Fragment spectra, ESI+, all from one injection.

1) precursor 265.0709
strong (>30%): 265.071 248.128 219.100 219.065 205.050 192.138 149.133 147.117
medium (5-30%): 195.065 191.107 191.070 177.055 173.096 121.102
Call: Tentative composition C13H13O6+. Retention time: 3.5 min.

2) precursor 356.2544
strong (>30%): 114.092 [C6H12NO+]
medium (5-30%): 338.244 [C18H32N3O3+ (H2O lost)] 227.175 [C12H23N2O2+] 208.133 [C12H18NO2+] 131.118 [C6H15N2O+] 96.081 [C6H10N+] 74.097 [C4H12N+]
weak (<5%): 228.158 226.192 218.209 209.165 113.108 100.112 95.050
Call: Likely formula C18H33N3O4 ([M+H]+, ion C18H34N3O4+). Retention time: 3.1 min.

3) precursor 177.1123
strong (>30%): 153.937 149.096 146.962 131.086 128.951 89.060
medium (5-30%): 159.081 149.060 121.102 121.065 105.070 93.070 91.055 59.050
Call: Tentative composition C8H17O4+. Retention time: 2.2 min.

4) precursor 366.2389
strong (>30%): 272.028 236.128 [C13H18NO3+] 114.092 [C6H12NO+] 74.097 [C4H12N+]
medium (5-30%): 348.146 320.151 302.142 289.054 254.018 227.175 [C12H23N2O2+] 204.102 [C12H14NO2+] 140.070 [C7H10NO2+] 126.055 [C6H8NO2+] 69.071 [C5H9+]
Call: Likely formula C19H31N3O4 ([M+H]+, ion C19H32N3O4+). Retention time: 3.9 min.

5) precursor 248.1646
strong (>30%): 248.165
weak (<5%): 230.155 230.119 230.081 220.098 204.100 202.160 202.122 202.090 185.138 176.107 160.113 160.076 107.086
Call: Tentative composition C15H22NO2+. Retention time: 2.3 min.

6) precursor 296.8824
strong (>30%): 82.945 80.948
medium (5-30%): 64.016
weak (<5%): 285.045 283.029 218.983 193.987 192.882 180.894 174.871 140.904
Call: Likely inorganic or metal-containing ion. Retention time: 0.7 min.

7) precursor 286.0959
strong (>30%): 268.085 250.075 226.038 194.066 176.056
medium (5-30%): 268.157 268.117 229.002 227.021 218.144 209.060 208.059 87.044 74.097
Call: Precursor loses H2O to 268.085, 2 H2O to 250.075. Ranked ion formulas (unconfirmed): C9H20NO7S+ (score 0.80, explains 63%). If right, neutral C9H19NO7S, [M+H]+. Under C9H20NO7S+: assigned ions: 268.085 C9H18NO6S+, 250.075 C9H16NO5S+, 226.038 C6H12NO6S+, 194.066 C6H12NO6+, 176.056 C6H10NO5+, 87.044 C4H7O2+, 74.097 C4H12N+. Retention time: 2.0 min.

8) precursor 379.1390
strong (>30%): 379.141 [C19H23O8+ (precursor)] 361.131 333.136 315.125 287.128 [C17H19O4+ (C2H4O4 lost)] 273.113 [C16H17O4+] 269.118 [C17H17O3+] 255.102 [C16H15O3+] 241.123 [C16H17O2+] 227.107 [C15H15O2+] 201.092 [C13H13O2+] 199.112 [C14H15O+] 157.102 [C12H13+] 74.097
Call: Likely formula C19H22O8 ([M+H]+, ion C19H23O8+). Retention time: 3.7 min.

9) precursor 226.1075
strong (>30%): 208.097 [C11H14NO3+ (H2O lost)] 112.040 [C5H6NO2+] 69.071 [C5H9+]
medium (5-30%): 226.107 [C11H16NO4+ (precursor)] 180.102 [C10H14NO2+ (CH2O2 lost)]
weak (<5%): 166.087 124.076 114.091 97.065 [C6H9O+] 96.081 73.065
Call: Tentatively 6-(3-methyl-2,5-dioxopyrrol-1-yl)hexanoic acid, CC1=CC(=O)N(CCCCCC(=O)O)C1=O (C11H15NO4, [M+H]+). Retention time: 2.5 min.
Chance of each structure for C11H15NO4 [M+H]+: 6-(3-methyl-2,5-dioxopyrrol-1-yl)hexanoic acid, CC1=CC(=O)N(CCCCCC(=O)O)C1=O (52%); 5-(3-methyl-2,5-dioxopyrrol-1-yl)hexanoic acid, CC1=CC(=O)N(C(C)CCCC(=O)O)C1=O (4%); something else (44%)

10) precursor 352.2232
strong (>30%): 204.102 [C12H14NO2+] 114.092 [C6H12NO+] 74.097 [C4H12N+]
medium (5-30%): 352.220 334.131 306.136 288.126 222.113 [C12H16NO3+] 216.966 138.055 [C7H8NO2+] 131.118 [C6H15N2O+] 126.055 [C6H8NO2+] 97.065 [C6H9O+] 79.055 [C6H7+]
Call: Tentative composition C18H30N3O4+. Retention time: 3.9 min.

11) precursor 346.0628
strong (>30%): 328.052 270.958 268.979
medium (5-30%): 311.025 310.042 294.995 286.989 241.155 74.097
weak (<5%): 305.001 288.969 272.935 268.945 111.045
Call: Likely metal adduct ion. Retention time: 1.6 min.

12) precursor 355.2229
strong (>30%): 228.160 [C12H22NO3+] 114.092 [C6H12NO+]
medium (5-30%): 245.116 203.107 96.081 [C6H10N+] 74.097 [C4H12N+] 69.071 [C5H9+]
weak (<5%): 291.123 231.103 224.128 [C12H18NO3+] 217.086 119.086 [C9H11+] 111.044 [C6H7O2+] 83.050 [C5H7O+]
Call: Ion formula C18H31N2O5+; adduct and structure open. This scan alone may not settle the call. Retention time: 3.7 min.
Chance of each structure: O=C(O)CCCCC(=O)NCCCCCCNC(=O)CCCCC(=O)O as [M+H-H2O]+ (15%); O=C1CCCCC(=O)OC(=O)CCCCC(=O)NCCCCCCN1 as [M+H]+ (in silico) (4%); something else (81%)

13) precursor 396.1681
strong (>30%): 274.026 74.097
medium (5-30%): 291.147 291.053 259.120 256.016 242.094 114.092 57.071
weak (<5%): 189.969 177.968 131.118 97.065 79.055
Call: Small ions: 114.092 C6H12NO+, 74.097 C4H12N+, 57.071 C4H9+. Retention time: 3.9 min.

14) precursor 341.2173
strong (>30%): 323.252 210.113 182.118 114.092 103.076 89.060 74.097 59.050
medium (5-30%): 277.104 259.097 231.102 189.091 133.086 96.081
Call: Small ions: 133.086 C6H13O3+, 114.092 C6H12NO+, 103.076 C5H11O2+, 96.081 C6H10N+, 89.060 C4H9O2+, 74.097 C4H12N+, 59.050 C3H7O+. Commonly read as 133.086 (polyethylene glycol unit), 89.060 (polyethylene glycol unit), though other structures fit. Retention time: 3.2 min.

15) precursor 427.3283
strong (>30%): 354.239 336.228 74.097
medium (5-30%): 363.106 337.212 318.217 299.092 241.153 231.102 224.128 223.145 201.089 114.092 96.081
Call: Small ions: 114.092 C6H12NO+, 96.081 C6H10N+, 74.097 C4H12N+. Retention time: 2.7 min.

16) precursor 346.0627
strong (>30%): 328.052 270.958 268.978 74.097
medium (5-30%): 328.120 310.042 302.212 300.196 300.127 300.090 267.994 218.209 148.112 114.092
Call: Precursor loses H2O to 328.052, 2 H2O to 310.042. Small ions: 114.092 C6H12NO+, 74.097 C4H12N+. Retention time: 3.6 min.

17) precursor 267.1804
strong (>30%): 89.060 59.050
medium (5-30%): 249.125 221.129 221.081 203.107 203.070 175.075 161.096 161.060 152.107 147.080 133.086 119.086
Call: Likely formula C12H26O6 ([M+H]+, ion C12H27O6+). Retention time: 2.8 min.

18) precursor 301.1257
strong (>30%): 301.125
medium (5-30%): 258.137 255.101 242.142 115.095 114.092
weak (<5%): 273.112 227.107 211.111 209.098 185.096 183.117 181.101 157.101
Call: Tentative composition C12H22NaO7+. This ion alone may not settle the call. Retention time: 2.9 min.

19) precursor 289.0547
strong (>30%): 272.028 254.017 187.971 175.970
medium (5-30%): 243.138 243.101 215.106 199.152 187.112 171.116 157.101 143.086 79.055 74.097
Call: Precursor loses NH3 to 272.028, H2O + NH3 to 254.017. Small ions: 143.086 C11H11+, 79.055 C6H7+, 74.097 C4H12N+. Retention time: 4.0 min.

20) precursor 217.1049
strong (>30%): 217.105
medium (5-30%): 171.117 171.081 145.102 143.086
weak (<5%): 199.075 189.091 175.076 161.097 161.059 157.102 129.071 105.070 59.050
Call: Small ions: 171.117 C13H15+, 157.102 C12H13+, 145.102 C11H13+, 143.086 C11H11+, 129.071 C10H9+, 105.070 C8H9+. Retention time: 2.0 min.

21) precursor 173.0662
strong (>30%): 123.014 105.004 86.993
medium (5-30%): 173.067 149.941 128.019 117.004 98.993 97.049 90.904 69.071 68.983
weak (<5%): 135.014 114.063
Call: Precursor loses C4H8 to 117.004, C5H8 to 105.004. Retention time: 1.0 min.

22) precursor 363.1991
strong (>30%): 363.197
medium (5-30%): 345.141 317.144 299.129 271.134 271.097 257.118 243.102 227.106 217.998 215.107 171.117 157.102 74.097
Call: Reads as calcium adduct ion (CaC15H35N2O3S+). Retention time: 3.2 min.

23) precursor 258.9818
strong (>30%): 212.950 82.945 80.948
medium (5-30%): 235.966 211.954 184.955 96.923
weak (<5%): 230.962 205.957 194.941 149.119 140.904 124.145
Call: Likely inorganic or metal-containing ion. Retention time: 0.6 min.

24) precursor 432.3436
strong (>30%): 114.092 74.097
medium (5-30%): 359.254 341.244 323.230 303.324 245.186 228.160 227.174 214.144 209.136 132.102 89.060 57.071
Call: Ranked ion formulas (unconfirmed): C22H46N3O5+ (score 0.58, explains 60%). Under C22H46N3O5+: fragment formulas: 359.254 C18H35N2O5+, 228.160 C12H22NO3+, 132.102 C6H14NO2+, 114.092 C6H12NO+, 74.097 C4H12N+, 57.071 C4H9+. Retention time: 3.7 min.

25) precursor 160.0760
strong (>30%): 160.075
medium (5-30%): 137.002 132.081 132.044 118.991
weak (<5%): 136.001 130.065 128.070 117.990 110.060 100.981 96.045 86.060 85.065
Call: Likely formula C10H9NO ([M+H]+, ion C10H10NO+). Retention time: 1.0 min.

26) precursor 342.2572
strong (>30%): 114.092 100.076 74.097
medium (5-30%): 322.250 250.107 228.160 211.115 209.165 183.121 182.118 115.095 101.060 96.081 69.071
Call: Small ions: 114.092 C6H12NO+, 101.060 C5H9O2+, 100.076 C5H10NO+, 96.081 C6H10N+, 74.097 C4H12N+, 69.071 C5H9+. Retention time: 3.5 min.

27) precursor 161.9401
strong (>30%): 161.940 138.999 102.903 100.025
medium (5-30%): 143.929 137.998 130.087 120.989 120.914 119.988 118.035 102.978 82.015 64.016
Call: Precursor loses H2O to 143.929. Retention time: 0.7 min.

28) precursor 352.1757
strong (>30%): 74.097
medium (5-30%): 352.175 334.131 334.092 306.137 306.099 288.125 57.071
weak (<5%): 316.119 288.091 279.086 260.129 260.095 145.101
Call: Ranked ion formulas (unconfirmed): C18H26NO6+ (score 0.66, explains 42%). Under C18H26NO6+: assigned ions: 288.125 C16H18NO4+, 260.129 C15H18NO3+, 57.071 C4H9+. Retention time: 2.6 min.

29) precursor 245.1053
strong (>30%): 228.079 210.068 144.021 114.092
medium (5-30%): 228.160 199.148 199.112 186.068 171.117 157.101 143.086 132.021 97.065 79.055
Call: Precursor loses NH3 to 228.079, H2O + NH3 to 210.068. Ranked ion formulas (unconfirmed): C11H18ClN2O2+ (score 0.61, explains 67%); C10H18N2O3P+ (score 0.11, explains 62%). If right, neutral C11H17ClN2O2, [M+H]+. Under C11H18ClN2O2+: peaks explained: 228.079 C11H15ClNO2+, 210.068 C11H13ClNO+, 144.021 C6H7ClNO+, 143.086 C11H11+, 132.021 C5H7ClNO+, 114.092 C6H12NO+, 97.065 C6H9O+, 79.055 C6H7+. Retention time: 3.7 min.

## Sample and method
Source given for the study: environmental samples
Mass spectrometer: Q Exactive HF
Preparation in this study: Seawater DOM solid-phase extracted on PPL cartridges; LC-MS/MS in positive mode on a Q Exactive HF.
Method: LC-MS/MS positive mode, Q Exactive HF
Setting: incubation experiment E1
Material: seawater dissolved organic matter
Extract: PPL solid-phase extraction
Study: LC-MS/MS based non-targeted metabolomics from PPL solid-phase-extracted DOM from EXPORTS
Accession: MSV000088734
